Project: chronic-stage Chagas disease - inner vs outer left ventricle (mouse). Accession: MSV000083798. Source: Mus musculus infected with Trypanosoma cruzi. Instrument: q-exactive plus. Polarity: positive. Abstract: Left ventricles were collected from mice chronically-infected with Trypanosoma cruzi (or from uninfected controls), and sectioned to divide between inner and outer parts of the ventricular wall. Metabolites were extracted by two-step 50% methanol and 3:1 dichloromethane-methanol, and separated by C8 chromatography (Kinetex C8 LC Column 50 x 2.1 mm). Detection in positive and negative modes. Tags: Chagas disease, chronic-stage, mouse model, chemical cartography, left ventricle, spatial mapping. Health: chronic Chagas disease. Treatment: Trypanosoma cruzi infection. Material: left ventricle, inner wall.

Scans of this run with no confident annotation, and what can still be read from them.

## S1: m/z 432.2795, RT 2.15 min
87.044 50 C4H7O2+
89.060 999 C4H9O2+ (piece *CCOCCO)
133.086 615
177.112 208
221.138 42 C10H21O5+ (piece *CCOCCOCCOCCOCCO)
283.174 22
327.200 25
371.226 30
415.253 295 C18H39O10+ loss of NH3
Annotation: Likely Nonaethylene glycol, OCCOCCOCCOCCOCCOCCOCCOCCOCCO (C18H38O10, [M+NH4]+).
Ranked candidates for C18H38O10 [M+NH4]+: Nonaethylene glycol, OCCOCCOCCOCCOCCOCCOCCOCCOCCO (0.88); something else (0.12)

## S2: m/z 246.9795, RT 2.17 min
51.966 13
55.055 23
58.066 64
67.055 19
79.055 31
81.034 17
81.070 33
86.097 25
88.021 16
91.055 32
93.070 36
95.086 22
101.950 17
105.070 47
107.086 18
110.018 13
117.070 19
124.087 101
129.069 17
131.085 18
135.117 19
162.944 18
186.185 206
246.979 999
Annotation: Unknown.

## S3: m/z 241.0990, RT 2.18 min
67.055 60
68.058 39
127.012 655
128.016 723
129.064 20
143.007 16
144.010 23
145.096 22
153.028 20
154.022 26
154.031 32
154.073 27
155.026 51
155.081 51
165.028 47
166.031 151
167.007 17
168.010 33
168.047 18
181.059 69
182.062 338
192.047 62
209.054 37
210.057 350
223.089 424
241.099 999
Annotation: Reads as iron adduct ion (FeC10H21N2O+).

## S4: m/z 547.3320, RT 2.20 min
73.065 22
87.044 116 C4H7O2+
89.060 999 C4H9O2+
131.070 33
133.086 548
177.112 139
Annotation: [M+H]+ of C24H50O13; probably dodecaethylene glycol, OCCOCCOCCOCCOCCOCCOCCOCCOCCOCCOCCOCCO or a near isomer. Likely class: Organooxygen compounds.
Ranked candidates for C24H50O13 [M+H]+: dodecaethylene glycol, OCCOCCOCCOCCOCCOCCOCCOCCOCCOCCOCCOCCO (0.42); something else (0.58)

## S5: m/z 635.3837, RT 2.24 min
73.065 23
87.044 160 C4H7O2+
89.060 999 C4H9O2+ (piece *CCOCCO)
131.070 38
133.086 502
175.096 23
177.112 130
Annotation: Likely HO-PEG14-OH, OCCOCCOCCOCCOCCOCCOCCOCCOCCOCCOCCOCCOCCOCCO (C28H58O15, [M+H]+).
Ranked candidates for C28H58O15 [M+H]+: HO-PEG14-OH, OCCOCCOCCOCCOCCOCCOCCOCCOCCOCCOCCOCCOCCOCCO (0.83); something else (0.17)

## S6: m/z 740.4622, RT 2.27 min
73.065 23
87.044 196 C4H7O2+
89.060 999 C4H9O2+ (piece *CCOCCO)
131.070 46 C6H11O3+
133.086 591
175.096 41 C8H15O4+
177.112 206
221.138 44 C10H21O5+ (piece *CCOCCOCCOCCOCCO)
Annotation: Likely HO-PEG16-OH, OCCOCCOCCOCCOCCOCCOCCOCCOCCOCCOCCOCCOCCOCCOCCOCCO (C32H66O17, [M+NH4]+). Likely class: Organooxygen compounds.
Ranked candidates for C32H66O17 [M+NH4]+: HO-PEG16-OH, OCCOCCOCCOCCOCCOCCOCCOCCOCCOCCOCCOCCOCCOCCOCCOCCO (0.84); something else (0.16)

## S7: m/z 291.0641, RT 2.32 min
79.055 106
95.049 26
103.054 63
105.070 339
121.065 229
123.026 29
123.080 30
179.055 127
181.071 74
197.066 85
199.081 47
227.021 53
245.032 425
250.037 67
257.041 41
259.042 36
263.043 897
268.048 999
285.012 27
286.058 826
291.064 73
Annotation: Small ions: 121.065 C8H9O+, 105.070 C8H9+, 103.054 C8H7+, 79.055 C6H7+.

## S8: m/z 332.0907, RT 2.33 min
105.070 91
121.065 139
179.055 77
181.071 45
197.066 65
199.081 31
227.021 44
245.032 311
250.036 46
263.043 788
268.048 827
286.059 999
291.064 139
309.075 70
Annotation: Small ions: 121.065 C8H9O+, 105.070 C8H9+.
